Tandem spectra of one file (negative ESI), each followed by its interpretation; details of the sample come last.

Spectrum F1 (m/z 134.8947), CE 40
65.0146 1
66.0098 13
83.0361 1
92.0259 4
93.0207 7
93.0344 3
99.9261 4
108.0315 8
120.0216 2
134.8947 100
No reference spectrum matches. Formula: undetermined. Observed at 150 s.

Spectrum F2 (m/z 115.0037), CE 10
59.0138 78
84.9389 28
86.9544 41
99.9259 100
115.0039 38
Ion C4H3O4-, likely [M-H]- of C4H4O4; structure open. The spectrum may be mixed. Observed at 144 s.

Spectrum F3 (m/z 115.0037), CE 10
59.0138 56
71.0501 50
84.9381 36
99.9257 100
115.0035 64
Ion C4H3O4-, likely [M-H]- of C4H4O4; structure open. The spectrum may be mixed. Observed at 149 s.

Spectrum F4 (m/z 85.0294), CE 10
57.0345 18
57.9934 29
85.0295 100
Ion C4H5O2-, likely [M-H]- of C4H6O2; structure open. The spectrum may be mixed. Observed at 147 s.

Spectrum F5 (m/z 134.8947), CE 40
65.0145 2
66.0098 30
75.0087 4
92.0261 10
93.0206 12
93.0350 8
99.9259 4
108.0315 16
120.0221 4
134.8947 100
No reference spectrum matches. Formula: undetermined. The spectrum may be mixed. Observed at 142 s.

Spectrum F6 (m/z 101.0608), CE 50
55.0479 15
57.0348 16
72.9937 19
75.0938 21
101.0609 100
Ion C5H9O2-, likely [M-H]- of C5H10O2; structure open. The spectrum may be mixed. Observed at 147 s.

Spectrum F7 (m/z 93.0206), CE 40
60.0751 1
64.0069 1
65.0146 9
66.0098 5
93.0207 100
Ion C3HN4-, likely [M-H]- of C3H2N4; structure open. Observed at 150 s.

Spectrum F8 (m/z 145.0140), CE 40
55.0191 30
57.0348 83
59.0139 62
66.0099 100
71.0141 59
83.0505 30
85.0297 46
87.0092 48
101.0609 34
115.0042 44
Best ion formula, uncertain: C5H5O5-. The spectrum may be mixed. Observed at 149 s.
Assigned peaks: 115.0042 C4H3O4- loss of CH2O; 87.0092 C3H3O3- loss of C2H2O2; 71.0141 C3H3O2- loss of C2H2O3; 59.0139 C2H3O2- loss of C3H2O3; 57.0348 C3H5O- loss of C2O4; 55.0191 C3H3O- loss of C2H2O4

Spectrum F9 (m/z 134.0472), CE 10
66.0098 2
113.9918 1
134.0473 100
Composition C5H4N5-; not identified further. This scan alone may not settle the call. Observed at 145 s.

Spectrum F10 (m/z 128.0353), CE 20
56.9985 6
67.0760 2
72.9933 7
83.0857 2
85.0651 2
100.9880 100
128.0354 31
Best ion formula, uncertain: C5H6NO3-. Some main peaks are unassigned, so the spectrum may be mixed. The spectrum may be mixed. Observed at 149 s.

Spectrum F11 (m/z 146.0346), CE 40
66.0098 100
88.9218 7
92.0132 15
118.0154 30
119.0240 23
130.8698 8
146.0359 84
Best ion formula, uncertain: C7H4N3O-. Observed at 150 s.

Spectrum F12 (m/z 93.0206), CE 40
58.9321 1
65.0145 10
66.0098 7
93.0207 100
Ion C3HN4-, likely [M-H]- of C3H2N4; structure open. Observed at 144 s.

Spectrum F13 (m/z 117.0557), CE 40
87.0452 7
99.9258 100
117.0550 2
Composition C5H9O3-; not identified further. The spectrum may be mixed. Observed at 146 s.

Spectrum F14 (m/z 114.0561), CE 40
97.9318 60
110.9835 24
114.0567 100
Best ion formula, uncertain: C5H8NO2-. May be an in-source fragment. The spectrum may be mixed. Observed at 146 s.

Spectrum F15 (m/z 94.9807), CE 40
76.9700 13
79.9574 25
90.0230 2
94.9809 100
Ion CH3O3S-, likely [M-H]- of CH4O3S; structure open. Observed at 146 s.
Chance of each structure for CH4O3S [M-H]-: Methanesulfonic acid, CS(=O)(=O)O (16%); C=S(=O)(O)O (9%); none of these (75%)
Assigned peaks: 94.9809 CH3O3S- (precursor); 76.9700 CHO2S- loss of H2O

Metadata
Mass spectrometer: Thermo Orbitrap Exploris 120
Run type: pooled QC
Run details: material: Colon; chromatography: HILIC; Premier ZHILIC column (2.1 × 100 mm, 1.7 μm)
Title: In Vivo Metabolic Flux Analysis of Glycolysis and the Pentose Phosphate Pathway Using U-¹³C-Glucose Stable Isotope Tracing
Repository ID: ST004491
